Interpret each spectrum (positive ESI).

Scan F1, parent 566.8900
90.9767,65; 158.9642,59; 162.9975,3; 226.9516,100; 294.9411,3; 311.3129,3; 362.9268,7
Likely inorganic or metal-containing ion. Estimated probability 0.80. It comes off at 7.7 min.

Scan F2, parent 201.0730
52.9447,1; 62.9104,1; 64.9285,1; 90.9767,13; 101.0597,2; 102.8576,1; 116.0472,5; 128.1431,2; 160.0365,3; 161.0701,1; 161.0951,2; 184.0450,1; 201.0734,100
Tentative composition C7H14NaO5+. This scan alone may not settle the call. It comes off at 7.7 min.

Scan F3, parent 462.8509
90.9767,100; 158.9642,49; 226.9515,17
Probably not a sample metabolite as such: salt cluster ion, C4H8O10Cl2Na6K+. Estimated probability 0.87. It comes off at 7.8 min.

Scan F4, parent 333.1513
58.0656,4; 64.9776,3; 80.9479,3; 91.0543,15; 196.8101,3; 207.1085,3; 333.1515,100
Ion formula C13H26NaO8+; adduct and structure open. Another ion of the same compound would help confirm this. It comes off at 7.8 min.

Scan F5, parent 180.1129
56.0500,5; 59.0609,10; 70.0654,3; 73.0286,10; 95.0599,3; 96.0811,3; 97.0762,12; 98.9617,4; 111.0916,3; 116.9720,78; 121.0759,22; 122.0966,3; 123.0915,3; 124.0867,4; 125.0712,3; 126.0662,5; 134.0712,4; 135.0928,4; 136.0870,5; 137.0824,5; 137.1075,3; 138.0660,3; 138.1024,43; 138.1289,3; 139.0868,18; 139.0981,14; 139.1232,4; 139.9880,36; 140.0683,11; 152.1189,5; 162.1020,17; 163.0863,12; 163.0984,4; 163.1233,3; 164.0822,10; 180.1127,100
Ion C9H14N3O+, likely [M+H]+ of C9H13N3O; structure open. It comes off at 7.8 min.

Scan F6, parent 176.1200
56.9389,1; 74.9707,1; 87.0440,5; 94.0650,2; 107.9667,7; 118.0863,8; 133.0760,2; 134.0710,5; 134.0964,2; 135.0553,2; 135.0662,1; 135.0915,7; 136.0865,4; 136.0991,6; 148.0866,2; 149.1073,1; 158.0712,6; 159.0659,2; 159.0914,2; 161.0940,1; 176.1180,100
Tentative composition C10H14N3+. Estimated probability 0.84. It comes off at 7.8 min.
Peaks:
- 94.0650 C6H8N+
- 133.0760 C8H9N2+
- 134.0710 C7H8N3+
- 134.0964 C9H12N+
- 135.0915 C8H11N2+
- 136.0865 C7H10N3+
- 136.0991 C8H12N2+•
- 148.0866 C8H10N3+
- 149.1073 C9H13N2+
- 159.0914 C10H11N2+
- 161.0940 C9H11N3+•
- 176.1180 C10H14N3+ precursor

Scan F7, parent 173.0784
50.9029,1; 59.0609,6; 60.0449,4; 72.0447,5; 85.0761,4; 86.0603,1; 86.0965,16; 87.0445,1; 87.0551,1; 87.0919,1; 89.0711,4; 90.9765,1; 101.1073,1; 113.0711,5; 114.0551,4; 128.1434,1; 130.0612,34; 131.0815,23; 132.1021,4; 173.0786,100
Fragments with one fitting formula: 131.0815 C5H11N2O2+, 114.0551 C5H8NO2+, 113.0711 C5H9N2O+. It comes off at 7.8 min.

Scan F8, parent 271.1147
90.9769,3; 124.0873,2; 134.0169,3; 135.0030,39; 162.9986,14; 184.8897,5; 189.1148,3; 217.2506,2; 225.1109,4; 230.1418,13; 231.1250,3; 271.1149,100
Likely inorganic or metal-containing ion. This scan alone may not settle the call. Estimated probability 0.78. It comes off at 7.8 min.

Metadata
Source given for the study: environmental samples
Mass spectrometer: Q Exactive
Preparation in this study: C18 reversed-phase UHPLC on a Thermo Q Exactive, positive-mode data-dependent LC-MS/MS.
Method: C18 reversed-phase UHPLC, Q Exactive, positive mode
Data set: EMP 500 Metabolomics
Repository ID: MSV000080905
